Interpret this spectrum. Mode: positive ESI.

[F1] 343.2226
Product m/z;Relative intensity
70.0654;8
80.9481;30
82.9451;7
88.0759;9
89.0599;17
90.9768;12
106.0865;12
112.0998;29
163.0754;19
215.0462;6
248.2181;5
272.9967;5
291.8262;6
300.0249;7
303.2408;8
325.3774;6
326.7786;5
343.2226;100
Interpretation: Fragments with one fitting formula: 106.0865 C4H12NO2+, 89.0599 C4H9O2+, 88.0759 C4H10NO+, 70.0654 C4H8N+. Elutes at 7.0 min.

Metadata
Organism: Rattus norvegicus
Instrument: Q Exactive
Sample: sex: male
Project: Nicotine Feeding Response Metabolomics
